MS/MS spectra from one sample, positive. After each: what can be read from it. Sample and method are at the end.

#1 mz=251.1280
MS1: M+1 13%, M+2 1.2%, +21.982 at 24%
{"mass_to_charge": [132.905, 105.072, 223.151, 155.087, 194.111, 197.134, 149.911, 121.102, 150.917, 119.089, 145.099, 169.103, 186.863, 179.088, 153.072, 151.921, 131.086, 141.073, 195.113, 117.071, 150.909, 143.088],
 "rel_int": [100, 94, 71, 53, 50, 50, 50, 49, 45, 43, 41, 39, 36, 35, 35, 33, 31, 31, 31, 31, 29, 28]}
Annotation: Best ion formula, uncertain: C14H19O4+. Some main peaks are unassigned, so the spectrum may be mixed. tR 6.1 min. CE 15.

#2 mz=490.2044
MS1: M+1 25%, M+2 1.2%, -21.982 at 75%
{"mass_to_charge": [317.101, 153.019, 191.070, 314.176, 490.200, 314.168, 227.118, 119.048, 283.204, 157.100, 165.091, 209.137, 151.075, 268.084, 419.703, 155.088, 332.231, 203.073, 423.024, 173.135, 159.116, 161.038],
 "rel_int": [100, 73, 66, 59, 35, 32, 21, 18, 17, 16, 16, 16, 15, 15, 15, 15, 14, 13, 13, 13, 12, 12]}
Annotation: Likely formula C23H33NO9 ([M+Na]+, ion C23H33NNaO9+). This ion alone may not settle the call. Confidence 0.78. tR 6.1 min. CE 15.
Fragment ions: m/z 119.048 C6H8NaO+ | m/z 151.075 C9H11O2+ | m/z 153.019 C7H5O4+ | m/z 159.116 C12H15+ | m/z 165.091 C10H13O2+ | m/z 191.070 C11H11O3+ | m/z 209.137 C9H21O5+ | m/z 268.084 C12H14NO6+ | m/z 490.200 precursor

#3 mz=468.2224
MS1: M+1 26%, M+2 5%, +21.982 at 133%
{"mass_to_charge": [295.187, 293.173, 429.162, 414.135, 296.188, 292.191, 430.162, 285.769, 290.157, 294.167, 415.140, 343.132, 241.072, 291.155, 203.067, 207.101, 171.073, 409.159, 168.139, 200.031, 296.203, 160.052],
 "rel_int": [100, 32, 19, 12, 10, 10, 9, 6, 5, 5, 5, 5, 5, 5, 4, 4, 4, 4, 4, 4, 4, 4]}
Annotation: Best ion formula, uncertain: C23H34NO9+. This scan alone may not settle the call. Some main peaks are unassigned, so the spectrum may be mixed. tR 6.1 min. CE 15.

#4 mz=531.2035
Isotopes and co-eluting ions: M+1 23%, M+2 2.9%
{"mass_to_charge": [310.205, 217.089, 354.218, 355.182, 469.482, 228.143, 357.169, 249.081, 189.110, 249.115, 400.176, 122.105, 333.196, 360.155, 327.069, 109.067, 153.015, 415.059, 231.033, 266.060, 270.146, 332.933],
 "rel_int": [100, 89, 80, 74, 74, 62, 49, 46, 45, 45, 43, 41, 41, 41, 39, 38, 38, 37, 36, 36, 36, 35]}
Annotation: Composition C22H36NaO13+; not identified further. This scan alone may not settle the call. tR 6.1 min. CE 15.

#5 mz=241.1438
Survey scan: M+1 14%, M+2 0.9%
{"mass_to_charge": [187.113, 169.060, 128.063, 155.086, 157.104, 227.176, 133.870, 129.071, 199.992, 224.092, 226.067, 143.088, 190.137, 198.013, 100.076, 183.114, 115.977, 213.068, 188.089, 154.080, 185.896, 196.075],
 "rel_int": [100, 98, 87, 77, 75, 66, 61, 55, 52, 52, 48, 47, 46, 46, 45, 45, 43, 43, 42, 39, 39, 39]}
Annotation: Mass differences fit 3 H2O to 187.113. No confident formula. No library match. tR 6.2 min. CE 15.

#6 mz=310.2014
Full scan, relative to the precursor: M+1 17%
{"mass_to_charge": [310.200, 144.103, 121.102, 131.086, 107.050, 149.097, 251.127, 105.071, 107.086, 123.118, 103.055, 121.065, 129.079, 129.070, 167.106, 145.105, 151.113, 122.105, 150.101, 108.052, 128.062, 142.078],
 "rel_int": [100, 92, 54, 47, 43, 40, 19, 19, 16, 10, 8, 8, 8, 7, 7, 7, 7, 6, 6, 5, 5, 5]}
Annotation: A weak lead: CAR 10:3, C17H27NO4, [M+H]+. Confidence 0.55. tR 6.2 min. CE 15.
Fragment ions: m/z 103.055 C8H7+ | m/z 105.071 C8H9+ | m/z 107.050 C7H7O+ | m/z 107.086 C8H11+ | m/z 121.065 C8H9O+ loss of C9H19NO3 | m/z 121.102 C9H13+ loss of C8H15NO4 | m/z 123.118 C9H15+ loss of C8H13NO4 | m/z 129.070 C10H9+ loss of C7H19NO4 | m/z 131.086 C10H11+ loss of C7H17NO4 | m/z 144.103 C7H14NO2+ loss of C10H14O2 | m/z 149.097 C10H13O+ loss of C7H15NO3 | m/z 151.113 C10H15O+ loss of C7H13NO3 | m/z 167.106 C10H15O2+ loss of C7H13NO2 | m/z 251.127 C14H19O4+ loss of C3H9N | m/z 310.200 precursor

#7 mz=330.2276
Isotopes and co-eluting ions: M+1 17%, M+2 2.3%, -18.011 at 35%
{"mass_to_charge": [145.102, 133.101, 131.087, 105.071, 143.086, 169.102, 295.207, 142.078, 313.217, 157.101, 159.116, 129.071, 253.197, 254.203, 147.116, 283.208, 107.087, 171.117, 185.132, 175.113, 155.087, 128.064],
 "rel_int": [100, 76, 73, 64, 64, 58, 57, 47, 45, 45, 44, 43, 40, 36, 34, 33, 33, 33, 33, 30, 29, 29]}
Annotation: Best ion formula, uncertain: C17H32NO5+. This ion alone may not settle the call. Confidence 0.82. tR 6.2 min. CE 15.
Fragment ions: m/z 105.071 C8H9+ | m/z 107.087 C8H11+ | m/z 129.071 C10H9+ | m/z 131.087 C10H11+ loss of C7H21NO5 | m/z 133.101 C10H13+ loss of C7H19NO5 | m/z 143.086 C11H11+ loss of C6H21NO5 | m/z 145.102 C11H13+ loss of C6H19NO5 | m/z 147.116 C11H15+ loss of C6H17NO5 | m/z 155.087 C12H11+ loss of C5H21NO5 | m/z 157.101 C12H13+ loss of C5H19NO5 | m/z 159.116 C12H15+ loss of C5H17NO5 | m/z 169.102 C13H13+ loss of C4H19NO5 | m/z 171.117 C13H15+ loss of C4H17NO5 | m/z 175.113 C12H15O+ loss of C5H17NO4 | m/z 185.132 C14H17+ loss of C3H15NO5

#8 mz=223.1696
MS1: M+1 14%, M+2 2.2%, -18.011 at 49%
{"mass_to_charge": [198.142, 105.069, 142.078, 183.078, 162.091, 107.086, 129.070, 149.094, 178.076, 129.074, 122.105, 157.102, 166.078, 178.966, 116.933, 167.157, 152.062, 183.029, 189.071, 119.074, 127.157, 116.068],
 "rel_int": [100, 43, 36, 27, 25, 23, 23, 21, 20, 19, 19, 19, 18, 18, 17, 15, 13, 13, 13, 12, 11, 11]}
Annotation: Best ion formula, uncertain: C14H23O2+. This scan alone may not settle the call. Some main peaks are unassigned, so the spectrum may be mixed. tR 6.3 min. CE 15.

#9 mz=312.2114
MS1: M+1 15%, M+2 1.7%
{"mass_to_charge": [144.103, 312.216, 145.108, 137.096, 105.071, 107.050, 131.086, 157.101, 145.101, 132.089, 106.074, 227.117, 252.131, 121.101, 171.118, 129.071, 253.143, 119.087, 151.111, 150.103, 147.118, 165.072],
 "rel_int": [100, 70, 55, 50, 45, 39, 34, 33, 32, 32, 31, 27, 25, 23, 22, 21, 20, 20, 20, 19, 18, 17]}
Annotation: Fragments with one fitting formula: 145.108 C5H13N4O+, 107.050 C7H7O+, 105.071 C8H9+. No confident formula. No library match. tR 6.3 min. CE 15.

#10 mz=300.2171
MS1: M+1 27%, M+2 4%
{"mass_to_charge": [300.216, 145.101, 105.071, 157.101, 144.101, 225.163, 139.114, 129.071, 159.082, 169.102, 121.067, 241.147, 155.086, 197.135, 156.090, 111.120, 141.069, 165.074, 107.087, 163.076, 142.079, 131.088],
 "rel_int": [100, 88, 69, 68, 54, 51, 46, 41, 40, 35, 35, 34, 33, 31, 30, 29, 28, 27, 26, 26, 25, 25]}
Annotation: Best ion formula, uncertain: C16H30NO4+. This scan alone may not settle the call. tR 6.3 min. CE 15.

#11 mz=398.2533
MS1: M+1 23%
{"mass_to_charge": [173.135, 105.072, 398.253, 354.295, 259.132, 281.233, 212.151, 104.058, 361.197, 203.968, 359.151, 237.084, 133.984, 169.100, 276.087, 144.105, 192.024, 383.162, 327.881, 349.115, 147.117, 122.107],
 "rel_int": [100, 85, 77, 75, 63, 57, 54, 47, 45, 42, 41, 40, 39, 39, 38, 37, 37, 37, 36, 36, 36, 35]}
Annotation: Best ion formula, uncertain: C21H36NO6+. This spectrum alone may not be enough to confirm it. Some main peaks are unassigned, so the spectrum may be mixed. tR 6.3 min. CE 15.

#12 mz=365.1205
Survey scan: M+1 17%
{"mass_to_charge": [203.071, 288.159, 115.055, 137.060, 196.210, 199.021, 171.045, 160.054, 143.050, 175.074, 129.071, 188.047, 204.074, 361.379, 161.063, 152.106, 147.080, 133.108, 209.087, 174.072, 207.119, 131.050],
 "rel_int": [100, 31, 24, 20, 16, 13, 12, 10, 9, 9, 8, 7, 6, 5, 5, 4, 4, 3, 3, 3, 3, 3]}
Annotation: Fragments with one fitting formula: 129.071 C10H9+, 115.055 C9H7+. No confident formula. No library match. tR 6.4 min. CE 15.

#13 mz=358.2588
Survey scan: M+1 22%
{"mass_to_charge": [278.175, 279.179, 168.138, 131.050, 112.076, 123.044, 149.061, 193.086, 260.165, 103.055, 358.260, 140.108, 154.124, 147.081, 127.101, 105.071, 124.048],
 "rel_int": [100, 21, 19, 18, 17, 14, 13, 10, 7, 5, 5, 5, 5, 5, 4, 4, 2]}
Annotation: Ranked ion formulas (unconfirmed): C19H36NO5+ (score 0.75, explains 86%). If C19H36NO5+: fragments: 278.175 C16H24NO3+, 260.165 C16H22NO2+, 193.086 C11H13O3+, 168.138 C10H18NO+, 154.124 C9H16NO+, 149.061 C9H9O2+, 147.081 C10H11O+, 140.108 C8H14NO+, 131.050 C9H7O+, 123.044 C7H7O2+, 112.076 C6H10NO+, 105.071 C8H9+, 103.055 C8H7+. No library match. tR 6.4 min. CE 15.

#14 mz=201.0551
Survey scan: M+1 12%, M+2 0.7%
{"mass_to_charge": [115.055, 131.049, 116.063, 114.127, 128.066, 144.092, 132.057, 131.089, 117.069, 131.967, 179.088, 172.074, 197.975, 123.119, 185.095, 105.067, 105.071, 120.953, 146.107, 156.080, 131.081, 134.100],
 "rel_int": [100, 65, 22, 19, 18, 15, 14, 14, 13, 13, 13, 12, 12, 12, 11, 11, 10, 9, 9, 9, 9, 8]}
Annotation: Best ion formula, uncertain: C12H9O3+. Confidence 0.87. tR 6.4 min. CE 15.
Fragment ions: m/z 115.055 C9H7+ loss of C3H2O3 | m/z 117.069 C9H9+ loss of C3O3 | m/z 131.049 C9H7O+ loss of C3H2O2

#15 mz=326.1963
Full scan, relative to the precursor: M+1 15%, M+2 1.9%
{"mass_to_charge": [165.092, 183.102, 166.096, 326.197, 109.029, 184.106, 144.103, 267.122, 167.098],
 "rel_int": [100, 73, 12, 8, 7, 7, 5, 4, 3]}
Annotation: Best ion formula, uncertain: C17H28NO5+. Confidence 0.88. tR 6.4 min. CE 15.
Fragment ions: m/z 109.029 C6H5O2+ | m/z 144.103 C7H14NO2+ loss of C10H14O3 | m/z 165.092 C10H13O2+ loss of C7H15NO3 | m/z 183.102 C10H15O3+ loss of C7H13NO2 | m/z 267.122 C14H19O5+ loss of C3H9N | m/z 326.197 precursor

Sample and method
Instrument: Waters SYNAPT G2-S
